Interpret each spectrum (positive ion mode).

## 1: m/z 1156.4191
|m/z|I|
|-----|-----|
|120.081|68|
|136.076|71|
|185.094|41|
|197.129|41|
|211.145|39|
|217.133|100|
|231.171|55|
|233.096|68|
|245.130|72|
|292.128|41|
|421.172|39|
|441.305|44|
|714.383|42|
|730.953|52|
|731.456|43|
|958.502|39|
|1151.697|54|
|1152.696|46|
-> Low-mass fragments fit 120.081 C8H10N+. Often a marker: 120.081 (phenylalanine immonium); isomers are possible. Formula: undetermined. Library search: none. Observed at 5.4 min.

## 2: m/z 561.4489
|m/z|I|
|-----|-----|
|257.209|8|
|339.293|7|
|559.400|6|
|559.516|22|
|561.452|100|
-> Best ion formula, uncertain: C33H62NaO5+. Observed at 11.4 min.

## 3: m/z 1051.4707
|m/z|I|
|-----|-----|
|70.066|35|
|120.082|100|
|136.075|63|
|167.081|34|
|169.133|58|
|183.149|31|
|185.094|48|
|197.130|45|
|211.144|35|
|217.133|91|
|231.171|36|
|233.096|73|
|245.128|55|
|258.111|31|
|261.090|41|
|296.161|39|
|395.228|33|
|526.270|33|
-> Low-mass fragments fit 120.082 C8H10N+. Often a marker: 120.082 (phenylalanine immonium); isomers are possible. Formula: undetermined. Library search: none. Observed at 5.5 min.

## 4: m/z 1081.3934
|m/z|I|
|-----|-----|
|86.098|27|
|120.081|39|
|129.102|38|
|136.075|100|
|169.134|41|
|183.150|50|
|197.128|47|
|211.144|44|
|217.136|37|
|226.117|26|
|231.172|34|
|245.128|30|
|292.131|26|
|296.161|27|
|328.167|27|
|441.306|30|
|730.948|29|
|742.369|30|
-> Low-mass fragments fit 169.134 C9H17N2O+, 120.081 C8H10N+. Often a marker: 120.081 (phenylalanine immonium); isomers are possible. Formula: undetermined. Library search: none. Observed at 5.3 min.

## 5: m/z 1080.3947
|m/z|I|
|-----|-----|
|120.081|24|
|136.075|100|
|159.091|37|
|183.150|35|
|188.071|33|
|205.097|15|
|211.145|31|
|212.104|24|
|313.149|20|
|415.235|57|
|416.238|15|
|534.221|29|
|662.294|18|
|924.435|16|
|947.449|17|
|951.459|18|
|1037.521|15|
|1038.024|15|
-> Low-mass fragments fit 159.091 C10H11N2+, 120.081 C8H10N+. Often a marker: 159.091 (tryptophan immonium), 120.081 (phenylalanine immonium); isomers are possible. Formula: undetermined. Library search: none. Observed at 5.3 min.

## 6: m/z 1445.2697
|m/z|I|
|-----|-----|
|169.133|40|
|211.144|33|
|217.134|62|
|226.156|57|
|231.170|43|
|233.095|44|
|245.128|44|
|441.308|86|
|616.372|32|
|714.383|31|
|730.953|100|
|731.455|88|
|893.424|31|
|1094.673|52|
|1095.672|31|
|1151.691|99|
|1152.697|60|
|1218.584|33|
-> Formula: undetermined. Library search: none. Observed at 5.4 min.

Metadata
Source given for the study: food metagenome
Acquired on: maXis
Method: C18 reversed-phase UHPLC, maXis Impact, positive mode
Extract: ethanol
Material: yogurt
Study: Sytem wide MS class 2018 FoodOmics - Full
